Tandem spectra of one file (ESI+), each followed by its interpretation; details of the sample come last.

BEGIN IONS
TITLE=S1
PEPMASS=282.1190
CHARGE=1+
55.0548 4 C4H7+
72.0810 6 C4H10N+
85.0286 6 C4H5O2+
87.0441 4 C4H7O2+
89.0598 4 C4H9O2+
97.0285 4 C5H5O2+
99.0440 4 C5H7O2+
111.0444 11 C6H7O2+
127.0394 5 C6H7O3+
133.0865 4 C6H13O3+
136.0759 18 C8H10NO+
137.0461 6 C5H5N4O+
144.0657 4 C6H10NO3+
150.0774 100 C6H8N5+
151.0812 6
155.0818 12 C7H11N2O2+
166.0861 5 C9H12NO2+
247.0815 4
253.0852 4
264.1232 7
265.0913 4
282.1192 23 precursor
END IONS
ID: Tentative composition C11H16N5O4+. Confidence 0.68. RT = 20 s

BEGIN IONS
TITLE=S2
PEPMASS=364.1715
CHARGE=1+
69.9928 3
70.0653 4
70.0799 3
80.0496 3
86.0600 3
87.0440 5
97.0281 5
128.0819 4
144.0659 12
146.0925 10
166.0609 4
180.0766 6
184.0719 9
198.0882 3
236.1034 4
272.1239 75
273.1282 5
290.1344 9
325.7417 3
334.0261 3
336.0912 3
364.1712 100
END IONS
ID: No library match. Candidate ion formulas, none certain: C14H26N3O8+ (score 0.33, explains 86%). Small ions: 146.0925 C5H12N3O2+, 144.0659 C6H10NO3+, 97.0281 C5H5O2+, 87.0440 C4H7O2+. RT = 20 s

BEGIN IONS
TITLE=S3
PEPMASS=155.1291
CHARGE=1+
70.0654 100 C4H8N+ (C3H7N3 lost)
71.0687 4
72.9373 4
112.0870 50 C5H10N3+ (C2H5N lost)
113.9637 10
137.0711 6
155.1292 9 precursor
END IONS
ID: C7H15N4+; most likely C7H14N4 as [M+H]+. No structure assigned. Confidence 0.88. RT = 21 s

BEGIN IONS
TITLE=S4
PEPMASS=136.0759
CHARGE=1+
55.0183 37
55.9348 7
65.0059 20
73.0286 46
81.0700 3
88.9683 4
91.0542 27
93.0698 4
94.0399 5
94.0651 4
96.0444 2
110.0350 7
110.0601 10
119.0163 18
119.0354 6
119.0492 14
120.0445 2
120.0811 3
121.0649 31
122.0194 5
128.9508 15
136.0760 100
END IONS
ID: Ion formula C8H10NO+; adduct and structure open. RT = 21 s

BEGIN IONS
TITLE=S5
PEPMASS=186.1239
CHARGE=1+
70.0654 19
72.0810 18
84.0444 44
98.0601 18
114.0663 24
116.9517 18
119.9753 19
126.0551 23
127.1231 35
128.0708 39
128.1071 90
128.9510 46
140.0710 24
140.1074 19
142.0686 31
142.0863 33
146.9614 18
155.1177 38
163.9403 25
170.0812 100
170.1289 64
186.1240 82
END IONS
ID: Tentative composition C8H16N3O2+. A better scan would help confirm this. RT = 22 s

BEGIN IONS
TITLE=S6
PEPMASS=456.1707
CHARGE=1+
50.0639 3
85.9481 3
117.1180 3
139.0820 3
183.8033 3
279.1783 20 C12H24N4NaO2+
281.1978 3 C14H25N4O2+
291.2126 3
345.1393 7 C12H26N4NaO2S2+
381.8467 3
390.2109 17 C17H29N5NaO4+ (H2S2 lost)
391.2151 5
456.1706 100 precursor
END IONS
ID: C17H31N5NaO4S2+; most likely C17H31N5O4S2 as [M+Na]+. No structure assigned. This ion alone may not settle the call. Confidence 0.81. RT = 23 s

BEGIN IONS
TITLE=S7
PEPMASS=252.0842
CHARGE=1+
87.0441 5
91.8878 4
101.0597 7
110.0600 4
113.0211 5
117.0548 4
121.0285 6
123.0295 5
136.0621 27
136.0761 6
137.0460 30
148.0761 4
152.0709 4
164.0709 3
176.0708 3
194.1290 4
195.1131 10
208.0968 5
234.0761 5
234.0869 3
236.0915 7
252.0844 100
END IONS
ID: Ion formula C10H15NNaO5+; adduct and structure open. This ion alone may not settle the call. RT = 24 s

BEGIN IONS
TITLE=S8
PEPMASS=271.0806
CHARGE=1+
70.0654 6
84.0807 4
84.9598 6
90.9765 4
100.0756 12
109.0285 7 C6H5O2+
112.0507 7
127.0391 100 C6H7O3+
128.0424 8
140.0820 36
163.0386 5 C9H7O3+
174.9003 6
180.1134 8
192.9112 8
196.0976 5
220.9055 6
230.8903 4
248.9005 7
253.0700 4
253.1548 4
254.1018 5
266.9107 6
END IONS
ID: Tentative composition C12H15O7+. A better scan would help confirm this. Confidence 0.86. RT = 27 s

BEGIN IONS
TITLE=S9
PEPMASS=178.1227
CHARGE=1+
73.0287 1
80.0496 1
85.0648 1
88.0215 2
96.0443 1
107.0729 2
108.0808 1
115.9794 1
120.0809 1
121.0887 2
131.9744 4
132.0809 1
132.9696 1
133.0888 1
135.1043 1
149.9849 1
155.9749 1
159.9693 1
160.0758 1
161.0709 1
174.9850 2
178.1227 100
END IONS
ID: Tentative composition C11H16NO+. RT = 28 s

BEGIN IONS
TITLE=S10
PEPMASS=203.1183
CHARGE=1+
58.0656 9 C3H8N+
59.0496 8 C3H7O+
85.0284 8
86.0965 19
87.0441 10
97.0284 46
98.0318 5
99.0441 4
100.0757 16 C5H10NO+
109.0649 12 C7H9O+ (C5H6N2 lost)
117.0546 5
121.0649 6 C8H9O+ (C4H6N2 lost)
128.9508 6
132.1022 18
157.1335 7
160.0757 15 C10H10NO+ (C2H5N lost)
162.0913 16 C10H12NO+ (C2H3N lost)
163.9401 5
169.0858 10
174.0915 100 C11H12NO+ (CH3N lost)
175.0948 11
203.1183 65 precursor
END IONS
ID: Tentative composition C12H15N2O+. A better scan would help confirm this. Confidence 0.79. RT = 33 s

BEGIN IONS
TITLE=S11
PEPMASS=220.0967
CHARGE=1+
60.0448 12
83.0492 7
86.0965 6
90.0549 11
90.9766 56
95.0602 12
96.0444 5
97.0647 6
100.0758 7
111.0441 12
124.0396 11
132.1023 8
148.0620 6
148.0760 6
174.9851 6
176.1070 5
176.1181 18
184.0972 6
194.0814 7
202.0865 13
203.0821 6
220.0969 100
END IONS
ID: Tentative composition C12H14NO3+. RT = 33 s

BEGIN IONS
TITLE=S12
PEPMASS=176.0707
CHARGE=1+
55.9348 5
81.0336 100 C5H5O+ (C5H5NO lost)
82.0370 6
88.9684 4
106.9919 8
125.0027 12
128.9509 19
131.9746 4
135.9456 8
136.0759 3
146.9615 7
153.9561 3
158.0028 5
176.0706 3 precursor
END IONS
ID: Tentative composition C10H10NO2+. Confidence 0.50. RT = 33 s

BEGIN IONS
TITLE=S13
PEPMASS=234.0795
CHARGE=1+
55.0547 3 C4H7+
56.0499 6 C3H6N+
70.0655 3 C4H8N+
74.0603 39 C3H8NO+
84.0810 4 C5H10N+
86.0964 6 C5H12N+
108.0866 3
112.0755 4 C6H10NO+
113.9639 5 C3NO2S+
132.1022 13 C6H14NO2+
140.1068 3 C8H14NO+ (CH2O3S lost)
144.1021 6 C7H14NO2+ (C2H2O2S lost)
156.1019 17 C8H14NO2+ (CH2O2S lost)
172.0791 5 C8H14NOS+ (CH2O3 lost)
172.0970 8 C8H14NO3+ (CH2OS lost)
174.1126 11 C8H16NO3+ (COS lost)
187.1444 9
188.0743 4 C8H14NO2S+ (CH2O2 lost)
192.1232 8
216.1230 19
234.0795 100 precursor
END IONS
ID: Tentative composition C9H16NO4S+. Confidence 0.51. RT = 36 s

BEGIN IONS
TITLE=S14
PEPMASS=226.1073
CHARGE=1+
55.0547 3 C4H7+
70.0654 9 C4H8N+
80.9478 3
82.0652 5 C5H8N+
84.0445 4 C4H6NO+
90.9766 39
116.0707 10 C5H10NO2+
126.0550 12 C6H8NO2+
127.0391 6 C6H7O3+ (C5H9NO lost)
136.0759 4 C8H10NO+ (C3H6O3 lost)
163.0966 4
163.9401 7
166.0861 3 C9H12NO2+ (C2H4O2 lost)
180.0655 4 C9H10NO3+ (C2H6O lost)
181.9509 3
190.0977 4
203.9389 3
207.1130 6
208.0973 13 C11H14NO3+ (H2O lost)
208.1171 3
209.0919 4
226.1073 100 precursor
END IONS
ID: Tentative composition C11H16NO4+. Confidence 0.89. RT = 38 s

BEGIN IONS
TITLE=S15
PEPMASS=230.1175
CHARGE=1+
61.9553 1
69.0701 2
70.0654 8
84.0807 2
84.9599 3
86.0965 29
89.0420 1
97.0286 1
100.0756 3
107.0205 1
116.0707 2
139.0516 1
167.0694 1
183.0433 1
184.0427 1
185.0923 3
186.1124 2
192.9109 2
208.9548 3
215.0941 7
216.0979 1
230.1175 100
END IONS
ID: Ion formula C14H16NO2+; adduct and structure open. RT = 39 s

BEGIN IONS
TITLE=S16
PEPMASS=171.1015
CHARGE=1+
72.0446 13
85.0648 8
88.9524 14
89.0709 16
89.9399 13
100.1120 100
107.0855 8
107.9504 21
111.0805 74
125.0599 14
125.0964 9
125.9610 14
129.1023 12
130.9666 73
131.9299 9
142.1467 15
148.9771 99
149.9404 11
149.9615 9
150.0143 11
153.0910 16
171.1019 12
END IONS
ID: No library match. No formula scored well. Losses from the precursor: H2O to 153.0910, C2H6O to 125.0599, C2H4O2 to 111.0805. Small ions: 153.0910 C9H13O2+, 129.1023 C6H13N2O+, 125.0964 C8H13O+, 125.0599 C7H9O2+, 111.0805 C7H11O+, 107.0855 C8H11+, 85.0648 C5H9O+. RT = 42 s

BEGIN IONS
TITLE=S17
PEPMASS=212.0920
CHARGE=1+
53.0391 5 C4H5+
81.0336 100 C5H5O+
82.0369 8
82.9451 4
83.0217 12
85.0648 4
88.0757 29 C4H10NO+
111.0442 5 C6H7O2+
112.0396 6 C5H6NO2+
112.1002 4
114.8663 4
126.0550 6 C6H8NO2+ (C4H6O2 lost)
133.0763 4
135.0806 5 C9H11O+ (CH3NO3 lost)
149.0598 5 C9H9O2+ (CH5NO2 lost)
151.9751 4
166.0867 5 C9H12NO2+ (CH2O2 lost)
166.8879 5
184.0963 5 C9H14NO3+ (CO lost)
184.1832 4
194.0814 8 C10H12NO3+ (H2O lost)
212.0914 6 precursor
END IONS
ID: Tentative composition C10H14NO4+. Confidence 0.61. RT = 50 s.
Structure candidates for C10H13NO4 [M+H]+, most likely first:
0.11 3-(furan-2-ylmethylamino)-4-oxopentanoic acid, CC(=O)C(CC(=O)O)NCc1ccco1
0.89 other

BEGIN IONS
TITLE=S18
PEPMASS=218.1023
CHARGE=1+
84.0444 48 C4H6NO+
102.0549 24 C4H8NO2+
126.0553 4
130.0867 4
144.0658 8 C6H10NO3+ (C3H6O2 lost)
158.0811 100 C7H12NO3+ (C2H4O2 lost)
159.0844 7
172.0609 4
176.0917 3
176.9722 3
186.0916 5
188.1073 6
194.9443 8
END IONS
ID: [M+H]+ of C9H15NO5; best candidate, uncertain: 4-acetamido-5-ethoxy-5-oxopentanoic acid, CCOC(=O)C(CCC(=O)O)NC(C)=O. Confidence 0.63. RT = 67 s.
Structure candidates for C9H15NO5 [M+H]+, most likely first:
0.63 4-acetamido-5-ethoxy-5-oxopentanoic acid, CCOC(=O)C(CCC(=O)O)NC(C)=O
0.04 2-(butanoylamino)pentanedioic acid, CCCC(=O)NC(CCC(=O)O)C(=O)O
0.04 2-acetamido-5-ethoxy-5-oxopentanoic acid, CCOC(=O)CCC(NC(C)=O)C(=O)O
0.29 other

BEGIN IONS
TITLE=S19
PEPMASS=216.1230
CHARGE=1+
72.0809 5 C4H10N+
74.0602 5 C3H8NO+
80.9480 22
84.0445 17 C4H6NO+
90.9766 5
99.0440 4
100.0757 6 C5H10NO+
101.0598 5 C5H9O2+
102.0550 13 C4H8NO2+
112.0766 4
128.9507 4
156.1019 100 C8H14NO2+ (C2H4O2 lost)
157.1056 9
158.0811 44 C7H12NO3+ (C3H6O lost)
167.9419 4
174.1127 39 C8H16NO3+ (C2H2O lost)
175.1159 5
176.9722 5
188.1072 4
192.9775 7
194.9437 5
216.1229 14 precursor
END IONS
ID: C10H18NO4+; most likely C10H17NO4 as [M+H]+. No structure assigned. Confidence 0.86. RT = 69 s

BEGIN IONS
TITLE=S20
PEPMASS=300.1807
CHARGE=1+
50.9373 4
67.9995 4
70.0655 14 C4H8N+
73.9073 4
83.1196 5
85.9442 5
89.0598 10 C4H9O2+
99.0955 5
100.0756 100 C5H10NO+
101.0791 6
117.0817 6
123.1170 11 C9H15+
182.1542 9 C11H20NO+
220.2334 4
245.9131 5
270.1713 7
272.0955 6
275.0613 5
276.9640 6
300.1808 18 precursor
END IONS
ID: Tentative composition C15H26NO5+. This ion alone may not settle the call. Confidence 0.54. RT = 100 s

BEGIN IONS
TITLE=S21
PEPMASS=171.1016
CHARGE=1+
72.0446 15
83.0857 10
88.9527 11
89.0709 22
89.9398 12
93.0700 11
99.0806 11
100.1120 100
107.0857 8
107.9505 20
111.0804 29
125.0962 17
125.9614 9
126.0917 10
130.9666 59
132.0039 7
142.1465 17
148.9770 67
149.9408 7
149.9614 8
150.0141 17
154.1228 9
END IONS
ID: Ion formula C9H15O3+; adduct and structure open. A better scan would help confirm this. Some main peaks are unassigned, so the spectrum may be mixed. RT = 123 s

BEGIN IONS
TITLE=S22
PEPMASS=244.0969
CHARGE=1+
84.0445 16 C4H6NO+
86.0965 100
88.9010 6
93.0701 6 C7H9+
96.0444 50 C5H6NO+
103.0542 26 C8H7+
107.0493 15 C7H7O+
107.0856 5 C8H11+
107.9668 8
129.0662 7
131.0495 46 C9H7O+
132.1022 12
144.1022 5
149.0594 8 C9H9O2+ (C5H5NO lost)
150.0917 6
167.1065 7
169.0859 13
182.1175 7
197.1286 16
200.1288 9
225.2461 6
244.0966 95 precursor
END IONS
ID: Tentative composition C14H14NO3+. Confidence 0.56. RT = 135 s.
Structure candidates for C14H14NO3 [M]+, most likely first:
0.46 2-(3-hydroxypyridin-1-ium-1-yl)-3-phenylpropanoate, O=C(O)C(Cc1ccccc1)[n+]1cccc(O)c1
0.54 other

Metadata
Organism or sample type: Homo sapiens
Instrument: Q Exactive
Preparation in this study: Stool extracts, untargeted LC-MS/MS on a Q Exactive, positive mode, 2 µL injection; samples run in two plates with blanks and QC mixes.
Material: stool
Clinical group: schizophrenia
Method: positive mode, Q Exactive
Data set: Schizophrenia and aging study
